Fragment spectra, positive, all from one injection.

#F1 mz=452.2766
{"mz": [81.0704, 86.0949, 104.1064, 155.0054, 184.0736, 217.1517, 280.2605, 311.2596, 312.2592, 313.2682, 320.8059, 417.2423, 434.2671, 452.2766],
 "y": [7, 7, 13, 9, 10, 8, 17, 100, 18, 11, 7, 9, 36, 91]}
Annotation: Ion formula C21H43NO7P+; adduct and structure open. Retention 412 s.

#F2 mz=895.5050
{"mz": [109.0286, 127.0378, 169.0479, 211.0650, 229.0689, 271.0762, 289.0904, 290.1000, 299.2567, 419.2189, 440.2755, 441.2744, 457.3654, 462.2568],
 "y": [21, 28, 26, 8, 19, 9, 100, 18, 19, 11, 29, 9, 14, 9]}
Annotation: Tentative composition C47H75O16+. Retention 413 s.
Assigned peaks: 457.3654: C30H49O3+ | 440.2755: C24H40O7+• | 419.2189: C27H31O4+ | 299.2567: C18H35O3+ | 289.0904: C12H17O8+ | 229.0689: C10H13O6+ | 169.0479: C8H9O4+ | 127.0378: C6H7O3+ | 109.0286: C6H5O2+

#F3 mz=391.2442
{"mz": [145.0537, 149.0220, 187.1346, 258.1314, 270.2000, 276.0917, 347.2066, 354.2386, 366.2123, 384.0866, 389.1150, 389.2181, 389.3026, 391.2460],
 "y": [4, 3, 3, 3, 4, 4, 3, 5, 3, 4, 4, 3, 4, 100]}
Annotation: Tentative composition C21H36NaO5+. This ion alone may not settle the call. Retention 417 s.

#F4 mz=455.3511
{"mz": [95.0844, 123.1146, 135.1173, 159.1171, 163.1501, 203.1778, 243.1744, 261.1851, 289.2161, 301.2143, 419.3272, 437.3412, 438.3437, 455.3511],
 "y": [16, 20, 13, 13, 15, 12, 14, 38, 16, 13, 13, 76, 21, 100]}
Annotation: Ion formula C30H47O3+; adduct and structure open. Retention 421 s.

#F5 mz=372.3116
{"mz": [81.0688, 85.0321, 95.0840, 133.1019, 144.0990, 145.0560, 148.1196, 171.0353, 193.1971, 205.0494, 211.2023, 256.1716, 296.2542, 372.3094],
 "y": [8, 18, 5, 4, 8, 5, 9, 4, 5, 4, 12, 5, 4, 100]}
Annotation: Ion formula C21H42NO4+; adduct and structure open. A better scan would help confirm this. Retention 424 s.

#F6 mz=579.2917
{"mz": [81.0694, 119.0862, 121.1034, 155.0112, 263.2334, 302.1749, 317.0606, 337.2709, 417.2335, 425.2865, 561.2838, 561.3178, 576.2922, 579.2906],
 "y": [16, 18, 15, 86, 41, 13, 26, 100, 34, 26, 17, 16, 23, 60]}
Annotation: Tentative composition C27H48O11P+. Retention 428 s.

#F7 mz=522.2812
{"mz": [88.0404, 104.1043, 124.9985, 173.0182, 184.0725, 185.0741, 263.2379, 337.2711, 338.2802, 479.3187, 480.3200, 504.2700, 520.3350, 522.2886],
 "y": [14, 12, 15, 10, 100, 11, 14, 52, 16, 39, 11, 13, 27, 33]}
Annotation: Ion C24H45NO9P+, likely [M+H]+ of C24H44NO9P; structure open. Likely class: Glycerophospholipids. Retention 430 s.
Assigned peaks: 504.2700: C24H43NO8P+ (loss of H2O) | 338.2802: C17H41NO3P+ | 337.2711: C21H37O3+ | 184.0725: C5H15NO4P+ | 124.9985: C2H6O4P+

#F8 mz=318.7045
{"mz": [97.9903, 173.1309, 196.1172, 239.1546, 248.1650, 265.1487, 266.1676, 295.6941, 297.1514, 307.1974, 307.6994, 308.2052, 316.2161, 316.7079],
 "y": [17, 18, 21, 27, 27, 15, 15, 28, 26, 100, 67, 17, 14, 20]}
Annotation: No confident match or formula. Retention 430 s.

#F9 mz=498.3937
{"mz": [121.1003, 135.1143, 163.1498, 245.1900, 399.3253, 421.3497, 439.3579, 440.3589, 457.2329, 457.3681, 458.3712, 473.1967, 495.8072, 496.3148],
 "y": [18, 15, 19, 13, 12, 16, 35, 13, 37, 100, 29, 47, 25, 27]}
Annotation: By mass alone: 121.1003 C9H13+. Retention 431 s.

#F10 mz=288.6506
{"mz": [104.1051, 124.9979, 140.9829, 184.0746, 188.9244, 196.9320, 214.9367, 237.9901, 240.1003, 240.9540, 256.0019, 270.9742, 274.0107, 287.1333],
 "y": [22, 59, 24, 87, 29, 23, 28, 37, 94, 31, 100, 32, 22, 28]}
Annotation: Unassigned. Retention 433 s.

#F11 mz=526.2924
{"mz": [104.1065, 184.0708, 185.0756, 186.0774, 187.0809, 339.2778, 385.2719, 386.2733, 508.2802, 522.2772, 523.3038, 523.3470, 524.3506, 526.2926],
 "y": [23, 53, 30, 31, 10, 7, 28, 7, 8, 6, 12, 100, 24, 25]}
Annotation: Tentative composition C27H45NO7P+. Some main peaks are unassigned, so the spectrum may be mixed. Retention 434 s.

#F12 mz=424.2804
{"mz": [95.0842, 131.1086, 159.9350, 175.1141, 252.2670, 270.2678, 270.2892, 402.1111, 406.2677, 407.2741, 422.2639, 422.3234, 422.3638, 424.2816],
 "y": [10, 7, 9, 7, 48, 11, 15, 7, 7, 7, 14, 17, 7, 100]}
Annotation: No confident match or formula. Retention 437 s.

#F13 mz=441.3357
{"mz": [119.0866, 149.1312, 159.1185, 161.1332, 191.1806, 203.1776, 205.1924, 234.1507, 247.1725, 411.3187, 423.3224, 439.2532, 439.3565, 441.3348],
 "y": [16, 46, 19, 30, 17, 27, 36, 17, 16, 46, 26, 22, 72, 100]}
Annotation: Tentative composition C29H45O3+. Retention 439 s.

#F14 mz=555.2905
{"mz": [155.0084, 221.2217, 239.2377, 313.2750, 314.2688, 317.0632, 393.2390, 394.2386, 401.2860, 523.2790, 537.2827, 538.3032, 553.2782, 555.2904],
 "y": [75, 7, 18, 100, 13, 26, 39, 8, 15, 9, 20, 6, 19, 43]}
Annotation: Tentative composition C25H48O11P+. A better scan would help confirm this. Retention 443 s.

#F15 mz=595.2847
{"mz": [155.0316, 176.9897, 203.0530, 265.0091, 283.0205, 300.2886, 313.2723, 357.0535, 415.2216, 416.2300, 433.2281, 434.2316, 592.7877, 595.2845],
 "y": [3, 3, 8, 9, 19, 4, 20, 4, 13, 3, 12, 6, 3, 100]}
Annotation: Likely the lipid LPI 16:0 (C25H49O12P, [M+Na]+). Retention 446 s.
Assigned peaks: 595.2845: precursor | 415.2216: C19H37NaO6P+ | 357.0535: C9H19NaO11P+ | 313.2723: C19H37O3+ | 155.0316: C5H8NaO4+

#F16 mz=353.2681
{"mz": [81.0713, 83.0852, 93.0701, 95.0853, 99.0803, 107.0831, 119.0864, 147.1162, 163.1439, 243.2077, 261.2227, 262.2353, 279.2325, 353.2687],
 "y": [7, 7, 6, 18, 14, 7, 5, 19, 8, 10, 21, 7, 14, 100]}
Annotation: Ion formula C21H37O4+; adduct and structure open. A better scan would help confirm this. Retention 451 s.

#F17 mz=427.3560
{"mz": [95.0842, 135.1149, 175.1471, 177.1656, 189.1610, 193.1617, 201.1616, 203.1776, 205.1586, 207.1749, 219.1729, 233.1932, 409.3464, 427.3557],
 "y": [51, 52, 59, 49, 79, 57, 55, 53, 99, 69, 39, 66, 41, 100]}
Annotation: Ion formula C29H47O2+; adduct and structure open. A better scan would help confirm this. Some main peaks are unassigned, so the spectrum may be mixed. Retention 451 s.

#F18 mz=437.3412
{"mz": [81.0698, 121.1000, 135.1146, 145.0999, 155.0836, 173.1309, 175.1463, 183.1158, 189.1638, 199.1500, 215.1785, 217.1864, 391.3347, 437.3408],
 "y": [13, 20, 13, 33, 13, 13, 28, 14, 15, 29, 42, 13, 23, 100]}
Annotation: Tentative composition C30H45O2+. Retention 454 s.

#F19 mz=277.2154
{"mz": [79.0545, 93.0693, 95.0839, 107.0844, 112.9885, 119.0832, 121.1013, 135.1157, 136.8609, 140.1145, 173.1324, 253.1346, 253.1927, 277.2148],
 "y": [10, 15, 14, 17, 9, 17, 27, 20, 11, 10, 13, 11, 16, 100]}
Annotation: Ion formula C18H29O2+; adduct and structure open. Retention 461 s.

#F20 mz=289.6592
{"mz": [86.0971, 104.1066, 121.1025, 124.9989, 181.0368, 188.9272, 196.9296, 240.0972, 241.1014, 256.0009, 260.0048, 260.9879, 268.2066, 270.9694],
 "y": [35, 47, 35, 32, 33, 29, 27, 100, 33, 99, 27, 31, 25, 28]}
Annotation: Unknown. Retention 467 s.

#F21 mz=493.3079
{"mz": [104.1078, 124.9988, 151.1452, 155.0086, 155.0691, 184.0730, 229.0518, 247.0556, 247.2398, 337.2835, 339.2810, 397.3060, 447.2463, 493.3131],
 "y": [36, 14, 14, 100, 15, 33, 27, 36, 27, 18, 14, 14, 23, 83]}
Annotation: Unknown. Retention 470 s.

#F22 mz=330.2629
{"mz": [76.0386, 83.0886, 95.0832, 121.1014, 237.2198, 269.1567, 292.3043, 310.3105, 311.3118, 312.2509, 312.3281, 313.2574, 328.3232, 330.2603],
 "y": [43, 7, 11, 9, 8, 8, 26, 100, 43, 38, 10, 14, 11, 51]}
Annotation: Neutral losses: H2O to 312.2509. By mass alone: 76.0386 C2H6NO2+. Retention 471 s.

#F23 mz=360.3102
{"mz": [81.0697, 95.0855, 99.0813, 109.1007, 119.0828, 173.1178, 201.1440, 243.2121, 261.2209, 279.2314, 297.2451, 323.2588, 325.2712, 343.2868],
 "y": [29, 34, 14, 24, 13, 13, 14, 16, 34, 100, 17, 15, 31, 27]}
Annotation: Ion C20H42NO4+, likely [M+NH4]+ of C20H38O4; structure open. Retention 472 s.
Assigned peaks: 325.2712: C20H37O3+ (loss of H2O + NH3) | 279.2314: C18H31O2+ (loss of C2H11NO2) | 261.2209: C18H29O+ (loss of C2H13NO3) | 109.1007: C8H13+ | 95.0855: C7H11+ | 81.0697: C6H9+

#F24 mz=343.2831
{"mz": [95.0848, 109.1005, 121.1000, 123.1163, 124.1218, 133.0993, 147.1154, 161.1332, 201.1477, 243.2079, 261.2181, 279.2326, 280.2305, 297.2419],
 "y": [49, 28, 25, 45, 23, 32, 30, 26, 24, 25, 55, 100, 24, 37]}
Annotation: Ion C20H39O4+, likely [M+H]+ of C20H38O4; structure open. Retention 474 s.

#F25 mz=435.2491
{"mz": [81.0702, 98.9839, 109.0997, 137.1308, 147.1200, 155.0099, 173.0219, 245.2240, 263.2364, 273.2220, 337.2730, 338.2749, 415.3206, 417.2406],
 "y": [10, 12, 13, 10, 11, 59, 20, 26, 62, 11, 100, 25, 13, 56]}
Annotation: Tentatively the lipid LPA 18:2 (C21H39O7P, [M+H]+). A better scan would help confirm this. Retention 474 s.
Assigned peaks: 337.2730: C21H37O3+ (loss of H3PO4) | 263.2364: C18H31O+ | 155.0099: C3H8O5P+ | 109.0997: C8H13+ | 98.9839: H4O4P+ | 81.0702: C6H9+

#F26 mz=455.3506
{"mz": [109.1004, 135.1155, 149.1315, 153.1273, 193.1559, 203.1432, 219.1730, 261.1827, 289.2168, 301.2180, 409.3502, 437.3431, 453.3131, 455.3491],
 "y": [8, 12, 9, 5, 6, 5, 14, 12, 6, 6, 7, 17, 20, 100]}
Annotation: Ion formula C30H47O3+; adduct and structure open. Retention 479 s.

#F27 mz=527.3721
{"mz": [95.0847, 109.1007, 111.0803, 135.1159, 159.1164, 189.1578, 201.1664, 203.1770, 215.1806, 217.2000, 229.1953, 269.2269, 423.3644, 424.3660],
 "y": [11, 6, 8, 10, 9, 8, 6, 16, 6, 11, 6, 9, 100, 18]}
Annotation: Tentative composition C33H51O5+. Retention 479 s.

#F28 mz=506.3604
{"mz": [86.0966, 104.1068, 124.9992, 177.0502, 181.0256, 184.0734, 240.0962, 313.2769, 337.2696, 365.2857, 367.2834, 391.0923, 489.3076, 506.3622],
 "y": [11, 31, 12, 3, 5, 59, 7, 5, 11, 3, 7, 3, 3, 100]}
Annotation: By mass alone: 104.1068 C5H14NO+, 86.0966 C5H12N+. Possible markers: 104.1068 (choline). Retention 480 s.

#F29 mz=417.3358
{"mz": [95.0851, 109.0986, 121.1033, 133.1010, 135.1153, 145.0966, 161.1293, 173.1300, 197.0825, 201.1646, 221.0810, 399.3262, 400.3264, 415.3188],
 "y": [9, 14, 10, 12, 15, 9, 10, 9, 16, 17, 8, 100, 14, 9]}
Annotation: Ion C27H45O3+, likely [M+H]+ of C27H44O3; structure open. Retention 483 s.

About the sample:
Species: Mus musculus
Instrument: maXis
Health: autism spectrum disorder model
Project: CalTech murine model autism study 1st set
